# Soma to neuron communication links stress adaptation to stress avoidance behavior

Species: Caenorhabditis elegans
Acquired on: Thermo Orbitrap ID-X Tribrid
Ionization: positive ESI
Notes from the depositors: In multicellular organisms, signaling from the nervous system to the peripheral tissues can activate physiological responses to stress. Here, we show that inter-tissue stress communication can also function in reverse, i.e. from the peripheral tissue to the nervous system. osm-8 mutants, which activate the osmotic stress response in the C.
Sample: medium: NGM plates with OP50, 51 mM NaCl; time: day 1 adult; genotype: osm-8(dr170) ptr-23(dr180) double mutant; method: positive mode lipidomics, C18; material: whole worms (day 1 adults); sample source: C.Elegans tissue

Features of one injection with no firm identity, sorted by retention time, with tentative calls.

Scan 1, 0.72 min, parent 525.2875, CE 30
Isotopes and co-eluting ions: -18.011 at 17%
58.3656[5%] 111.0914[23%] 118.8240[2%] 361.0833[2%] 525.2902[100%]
Best ion formula, uncertain: C22H46NaO12+. Another ion of the same compound would help confirm this.

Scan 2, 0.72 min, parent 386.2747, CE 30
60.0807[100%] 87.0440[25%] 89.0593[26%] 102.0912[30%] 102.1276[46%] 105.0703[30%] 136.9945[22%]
By mass alone: 102.1276 C6H16N+, 102.0912 C5H12NO+, 89.0593 C4H9O2+, 87.0440 C4H7O2+, 60.0807 C3H10N+. Often a marker: 89.0593 (polyethylene glycol unit); isomers are possible. The spectrum may be mixed.

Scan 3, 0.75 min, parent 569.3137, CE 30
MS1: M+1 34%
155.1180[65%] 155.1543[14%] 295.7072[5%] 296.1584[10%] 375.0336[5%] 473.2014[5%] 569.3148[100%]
Ion formula C24H50NaO13+; adduct and structure open. Another ion of the same compound would help confirm this.

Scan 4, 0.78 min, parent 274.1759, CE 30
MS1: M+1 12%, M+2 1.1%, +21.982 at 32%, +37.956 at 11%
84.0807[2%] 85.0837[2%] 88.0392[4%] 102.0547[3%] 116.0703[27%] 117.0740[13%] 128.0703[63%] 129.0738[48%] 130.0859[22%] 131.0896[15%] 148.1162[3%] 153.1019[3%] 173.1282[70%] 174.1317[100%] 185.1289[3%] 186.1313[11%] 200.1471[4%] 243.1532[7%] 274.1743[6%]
Best ion formula, uncertain: C12H24N3O4+. This scan alone may not settle the call.

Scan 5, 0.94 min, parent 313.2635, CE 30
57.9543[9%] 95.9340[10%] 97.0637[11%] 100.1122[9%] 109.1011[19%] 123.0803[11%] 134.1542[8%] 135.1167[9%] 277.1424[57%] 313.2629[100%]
By mass alone: 135.1167 C10H15+, 109.1011 C8H13+, 100.1122 C6H14N+. The spectrum may be mixed.

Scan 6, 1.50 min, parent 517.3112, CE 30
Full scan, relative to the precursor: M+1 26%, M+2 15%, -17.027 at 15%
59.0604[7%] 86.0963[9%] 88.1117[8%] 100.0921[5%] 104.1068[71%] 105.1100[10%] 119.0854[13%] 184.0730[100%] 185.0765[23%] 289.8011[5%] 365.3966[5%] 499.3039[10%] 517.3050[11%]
Tentatively the lipid LPC 18:4 (C26H46NO7P, [M+H]+). The selected precursor is its M+1 isotope peak. (p = 0.65)

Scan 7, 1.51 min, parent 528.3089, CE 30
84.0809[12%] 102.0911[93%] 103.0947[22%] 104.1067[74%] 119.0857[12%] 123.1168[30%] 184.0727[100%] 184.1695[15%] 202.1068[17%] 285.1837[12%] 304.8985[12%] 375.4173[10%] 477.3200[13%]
By mass alone: 123.1168 C9H15+, 119.0857 C9H11+, 104.1067 C5H14NO+, 102.0911 C5H12NO+, 84.0809 C5H10N+. Often a marker: 104.1067 (choline); isomers are possible. The spectrum may be mixed.

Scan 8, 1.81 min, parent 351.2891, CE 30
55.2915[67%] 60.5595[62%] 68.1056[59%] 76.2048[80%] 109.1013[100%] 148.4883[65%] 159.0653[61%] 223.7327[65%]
Ion formula C22H39O3+; adduct and structure open. This scan alone may not settle the call. Much of the strong signal is not assigned to this ion. The spectrum may be mixed.
